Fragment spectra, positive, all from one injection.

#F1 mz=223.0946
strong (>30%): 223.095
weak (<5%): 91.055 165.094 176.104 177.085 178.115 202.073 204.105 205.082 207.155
Composition C10H16NaO4+; not identified further. A better scan would help confirm this. Elutes at 115 s.

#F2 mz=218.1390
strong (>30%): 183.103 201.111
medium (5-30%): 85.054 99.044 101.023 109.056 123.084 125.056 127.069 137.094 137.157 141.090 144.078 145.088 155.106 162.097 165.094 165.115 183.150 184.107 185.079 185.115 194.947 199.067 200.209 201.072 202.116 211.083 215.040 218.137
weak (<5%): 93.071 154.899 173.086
Precursor loses H2O + NH3 to 183.103. C10H20NO4+; most likely C10H16O4 as [M+NH4]+. No structure assigned. A better scan would help confirm this. Elutes at 118 s.
Ranked candidates for C10H16O4 [M+NH4]+: 6,9-dioxo-decanoic acid, CC(=O)CCC(=O)CCCCC(=O)O, p=0.21; other, p=0.79

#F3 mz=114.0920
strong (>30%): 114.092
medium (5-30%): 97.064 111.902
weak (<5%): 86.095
C6H12NO+; most likely C6H11NO as [M+H]+. No structure assigned. Elutes at 117 s.
Ranked candidates for C6H11NO [M+H]+: 5-amino-4-methylpent-3-en-2-one, CC(=O)C=C(C)CN, p=0.04; 3-amino-3-methylpent-4-en-2-one, C=CC(C)(N)C(C)=O, p=0.04; 6-aminohex-4-en-2-one, CC(=O)CC=CCN, p=0.03; other, p=0.89

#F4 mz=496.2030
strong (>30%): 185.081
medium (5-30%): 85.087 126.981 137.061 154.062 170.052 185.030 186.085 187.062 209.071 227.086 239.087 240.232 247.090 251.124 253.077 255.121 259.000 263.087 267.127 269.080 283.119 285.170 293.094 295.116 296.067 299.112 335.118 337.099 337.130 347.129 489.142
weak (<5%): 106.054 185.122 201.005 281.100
Best ion formula, uncertain: C20H34NO13+. Elutes at 132 s.

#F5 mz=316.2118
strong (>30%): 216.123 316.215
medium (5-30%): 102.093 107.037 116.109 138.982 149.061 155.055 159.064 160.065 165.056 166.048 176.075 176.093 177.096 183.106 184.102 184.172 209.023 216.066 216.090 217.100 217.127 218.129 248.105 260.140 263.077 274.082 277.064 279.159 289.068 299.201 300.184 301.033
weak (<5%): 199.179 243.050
Precursor loses C5H8O4 to 184.172. Fragment formulas: 216.123 C10H18NO4+, 176.093 C7H14NO4+, 159.064 C7H11O4+. C16H30NO5+; most likely C16H29NO5 as [M+H]+. No structure assigned. Elutes at 120 s.

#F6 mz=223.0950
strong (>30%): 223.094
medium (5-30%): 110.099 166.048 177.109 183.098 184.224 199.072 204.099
Best ion formula, uncertain: C10H16NaO4+. This ion alone may not settle the call. Elutes at 113 s.

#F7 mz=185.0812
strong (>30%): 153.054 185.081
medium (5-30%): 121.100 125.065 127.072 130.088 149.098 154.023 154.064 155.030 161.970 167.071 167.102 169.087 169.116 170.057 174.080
Precursor loses H2O to 167.071, CH4O to 153.054. Best ion formula, uncertain: C9H13O4+. Elutes at 130 s.

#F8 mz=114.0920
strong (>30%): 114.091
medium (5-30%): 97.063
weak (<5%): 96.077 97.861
Composition C6H12NO+; not identified further. Elutes at 116 s.

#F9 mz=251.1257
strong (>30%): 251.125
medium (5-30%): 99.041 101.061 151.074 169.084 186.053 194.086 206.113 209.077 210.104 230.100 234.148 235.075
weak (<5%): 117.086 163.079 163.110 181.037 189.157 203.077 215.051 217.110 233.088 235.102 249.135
Precursor loses C3H6 to 209.077. Best ion formula, uncertain: C12H20NaO4+. This ion alone may not settle the call. Elutes at 133 s.

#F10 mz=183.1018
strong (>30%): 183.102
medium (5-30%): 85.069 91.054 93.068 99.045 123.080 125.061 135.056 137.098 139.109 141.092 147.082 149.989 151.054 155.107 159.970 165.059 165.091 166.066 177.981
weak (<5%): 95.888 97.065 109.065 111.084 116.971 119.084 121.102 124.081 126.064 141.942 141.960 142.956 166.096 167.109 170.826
Precursor loses H2O to 165.091, CO to 155.107, 2 H2O to 147.082, C2H4O2 to 123.080. Fragments: 165.091 C10H13O2+, 125.061 C7H9O2+, 123.080 C8H11O+. C10H15O3+; most likely C10H14O3 as [M+H]+. No structure assigned. Elutes at 115 s.

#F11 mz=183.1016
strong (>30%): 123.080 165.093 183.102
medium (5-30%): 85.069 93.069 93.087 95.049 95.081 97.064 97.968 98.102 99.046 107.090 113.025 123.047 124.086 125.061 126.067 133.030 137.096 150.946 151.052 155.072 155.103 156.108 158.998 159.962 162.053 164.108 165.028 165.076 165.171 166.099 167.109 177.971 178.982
Precursor loses C2H4 to 155.072, CH2O2 to 137.096, C2H4O2 to 123.080. Fragments: 125.061 C7H9O2+, 123.080 C8H11O+, 97.064 C6H9O+. Composition C10H15O3+; not identified further. Elutes at 113 s.

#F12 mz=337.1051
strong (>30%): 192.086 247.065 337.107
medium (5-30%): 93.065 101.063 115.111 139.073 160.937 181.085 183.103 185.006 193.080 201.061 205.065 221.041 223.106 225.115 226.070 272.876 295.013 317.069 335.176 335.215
Precursor loses C5H8O4 to 205.065. Best ion formula, uncertain: C18H18NaO5+. This ion alone may not settle the call. Much of the strong signal is not assigned to this ion. Elutes at 110 s.

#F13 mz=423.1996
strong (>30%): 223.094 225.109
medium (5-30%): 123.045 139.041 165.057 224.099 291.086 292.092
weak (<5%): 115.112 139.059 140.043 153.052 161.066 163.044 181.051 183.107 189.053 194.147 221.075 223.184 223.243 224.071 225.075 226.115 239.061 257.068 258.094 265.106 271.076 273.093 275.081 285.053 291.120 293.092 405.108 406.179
Best ion formula, uncertain: C20H32NaO8+. Elutes at 117 s.

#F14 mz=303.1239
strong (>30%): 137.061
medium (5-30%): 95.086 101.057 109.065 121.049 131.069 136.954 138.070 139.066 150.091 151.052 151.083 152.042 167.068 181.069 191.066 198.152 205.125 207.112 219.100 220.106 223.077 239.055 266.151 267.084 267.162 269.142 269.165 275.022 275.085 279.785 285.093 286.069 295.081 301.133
Composition C17H19O5+; not identified further. A better scan would help confirm this. Much of the strong signal is not assigned to this ion. Elutes at 124 s.

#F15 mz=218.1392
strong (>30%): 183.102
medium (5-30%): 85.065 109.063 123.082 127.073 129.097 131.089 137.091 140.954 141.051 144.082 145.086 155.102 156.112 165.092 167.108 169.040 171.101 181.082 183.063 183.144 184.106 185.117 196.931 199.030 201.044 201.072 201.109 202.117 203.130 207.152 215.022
Precursor loses H2O + NH3 to 183.102. Peaks explained: 183.102 C10H15O3+, 165.092 C10H13O2+. Composition C10H20NO4+; not identified further. Elutes at 114 s.

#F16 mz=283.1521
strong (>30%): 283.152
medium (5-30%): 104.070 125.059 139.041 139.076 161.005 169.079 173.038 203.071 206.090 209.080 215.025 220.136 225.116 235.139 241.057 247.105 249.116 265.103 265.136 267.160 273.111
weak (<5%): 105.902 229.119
Precursor loses 3 H2O to 229.119. Best ion formula, uncertain: C15H23O5+. A better scan would help confirm this. Elutes at 124 s.

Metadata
Acquired on: maXis
Method: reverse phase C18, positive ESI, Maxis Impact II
Run type: blank
Study: Lululemon clothes study
Accession: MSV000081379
